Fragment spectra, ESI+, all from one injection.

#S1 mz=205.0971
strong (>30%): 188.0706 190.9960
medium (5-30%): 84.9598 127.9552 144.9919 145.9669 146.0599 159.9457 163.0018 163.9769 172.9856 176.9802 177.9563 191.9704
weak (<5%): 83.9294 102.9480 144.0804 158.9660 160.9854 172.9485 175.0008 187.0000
The ion is C11H13N2O2+. Much of the strong signal is not assigned to this ion. Retention time: 4.5 min.

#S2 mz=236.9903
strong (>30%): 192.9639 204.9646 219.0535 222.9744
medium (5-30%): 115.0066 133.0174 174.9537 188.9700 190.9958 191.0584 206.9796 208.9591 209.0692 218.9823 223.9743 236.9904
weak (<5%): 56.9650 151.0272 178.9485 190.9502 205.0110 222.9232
Likely inorganic or metal-containing ion. Confidence 0.80. Retention time: 4.5 min.

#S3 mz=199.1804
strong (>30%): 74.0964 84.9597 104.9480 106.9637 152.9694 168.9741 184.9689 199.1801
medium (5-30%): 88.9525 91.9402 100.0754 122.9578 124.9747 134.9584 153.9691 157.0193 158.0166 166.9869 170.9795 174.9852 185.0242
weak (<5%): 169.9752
Likely formula C11H22N2O ([M+H]+, ion C11H23N2O+). Much of the strong signal is not assigned to this ion. Retention time: 4.5 min.

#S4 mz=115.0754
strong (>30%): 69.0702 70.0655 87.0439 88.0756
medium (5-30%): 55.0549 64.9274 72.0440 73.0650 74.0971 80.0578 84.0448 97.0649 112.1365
Neutral losses: H2O to 97.0649, C2H4 to 87.0439, C2H2O to 73.0650, CH2O2 to 69.0702. Retention time: 4.5 min.

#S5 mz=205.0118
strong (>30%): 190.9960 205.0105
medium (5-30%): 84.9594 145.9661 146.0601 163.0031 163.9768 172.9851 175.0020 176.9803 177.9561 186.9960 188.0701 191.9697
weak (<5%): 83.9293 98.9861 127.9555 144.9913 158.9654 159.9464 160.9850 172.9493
Likely inorganic or metal-containing ion. Confidence 0.80. Retention time: 4.5 min.

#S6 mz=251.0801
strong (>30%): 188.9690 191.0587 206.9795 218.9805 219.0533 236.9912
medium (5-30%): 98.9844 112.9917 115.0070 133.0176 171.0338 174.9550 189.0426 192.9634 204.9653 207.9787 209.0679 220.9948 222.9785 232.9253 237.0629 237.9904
Neutral losses: CH4O to 219.0533, C2H4O2 to 191.0587. Retention time: 4.6 min.

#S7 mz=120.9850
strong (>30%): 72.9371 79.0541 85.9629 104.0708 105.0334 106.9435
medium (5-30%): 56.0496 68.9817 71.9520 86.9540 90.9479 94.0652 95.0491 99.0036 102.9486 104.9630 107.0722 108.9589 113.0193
No confident match or formula. Retention time: 4.6 min.

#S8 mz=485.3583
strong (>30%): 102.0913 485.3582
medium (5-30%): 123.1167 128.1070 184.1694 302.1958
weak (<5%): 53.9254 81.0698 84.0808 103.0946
Likely CC1(C)CC(OC(=O)CCC(=O)OC2CC(C)(C)N(CCO)C(C)(C)C2)CC(C)(C)N1CCO (C26H48N2O6, [M+H]+). Likely class: Piperidines. Confidence 0.72. Retention time: 4.6 min.
Peak assignments: 485.3582: precursor; 302.1958: C15H28NO5+; 184.1694: C11H22NO+; 128.1070: C7H14NO+; 123.1167: C9H15+; 102.0913: C5H12NO+; 84.0808: C5H10N+ tetrahydropyridinium (piperidine type)
Structure candidates for C26H48N2O6 [M+H]+, most likely first: CC1(C)CC(OC(=O)CCC(=O)OC2CC(C)(C)N(CCO)C(C)(C)C2)CC(C)(C)N1CCO (72%); CCON1C(C)(C)CC(OC(=O)CCC(=O)OC2CC(C)(C)N(OCC)C(C)(C)C2)CC1(C)C (4%); something else (24%)

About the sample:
Species named by the depositors: Mus musculus
Instrument: Q Exactive HF
Project: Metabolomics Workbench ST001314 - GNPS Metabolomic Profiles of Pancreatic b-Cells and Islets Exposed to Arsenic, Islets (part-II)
